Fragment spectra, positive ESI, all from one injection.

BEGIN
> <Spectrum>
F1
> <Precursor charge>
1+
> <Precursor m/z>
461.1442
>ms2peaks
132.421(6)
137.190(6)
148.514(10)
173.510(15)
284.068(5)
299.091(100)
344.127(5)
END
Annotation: Ion formula C23H25O10+; adduct and structure open. Retention time: 450 s.
Peaks:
299.091: C17H15O5+
Structure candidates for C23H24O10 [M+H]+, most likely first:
6,4'-Dimethoxyisoflavone-7-glucoside, COc1ccc(-c2coc3cc(OC4OC(CO)C(O)C(O)C4O)c(OC)cc3c2=O)cc1 0.16
Andrographidine C, COc1cc(OC2OC(CO)C(O)C(O)C2O)c2c(=O)cc(-c3ccccc3)oc2c1OC 0.03
CCOc1cc(O)c2c(=O)c(-c3ccc(OC4OC(CO)C(O)C(O)C4O)cc3)coc2c1 0.03
not listed 0.78

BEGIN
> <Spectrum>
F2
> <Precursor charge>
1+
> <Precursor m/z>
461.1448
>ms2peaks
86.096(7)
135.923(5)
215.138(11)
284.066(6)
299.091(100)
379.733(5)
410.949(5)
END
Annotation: Ion C23H25O10+, likely [M+H]+ of C23H24O10; structure open. This scan alone may not settle the call. Retention time: 440 s.
Peaks:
299.091: C17H15O5+
Structure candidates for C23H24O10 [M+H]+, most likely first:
6,4'-Dimethoxyisoflavone-7-glucoside, COc1ccc(-c2coc3cc(OC4OC(CO)C(O)C(O)C4O)c(OC)cc3c2=O)cc1 0.10
COc1ccc(-c2cc(=O)c3cc(OC)c(OC4OC(CO)C(O)C(O)C4O)cc3o2)cc1 0.03
COc1ccc(-c2coc3cc(OC)c(OC4OC(CO)C(O)C(O)C4O)cc3c2=O)cc1 0.03
not listed 0.84

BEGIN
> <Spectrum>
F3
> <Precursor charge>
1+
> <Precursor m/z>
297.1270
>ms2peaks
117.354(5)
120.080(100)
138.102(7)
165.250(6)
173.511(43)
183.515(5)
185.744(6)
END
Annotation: Likely H-Phe-Met-OH, CSCCC(NC(=O)C(N)Cc1ccccc1)C(=O)O or a close isomer (C14H20N2O3S, [M+H]+). Likely class: Carboxylic acids and derivatives. This scan alone may not settle the call. Retention time: 450 s.
Peaks:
120.080: C8H10N+
Structure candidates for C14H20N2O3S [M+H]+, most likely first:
H-Phe-Met-OH, CSCCC(NC(=O)C(N)Cc1ccccc1)C(=O)O 0.77
not listed 0.23

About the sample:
Organism: Sorghum bicolor
Acquired on: Orbitrap Fusion
Method: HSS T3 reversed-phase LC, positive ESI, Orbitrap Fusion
Material: root
Strain: accession PI29
Title: Sorghum Root Metabolomics
Tags: Sorghum, root, plant
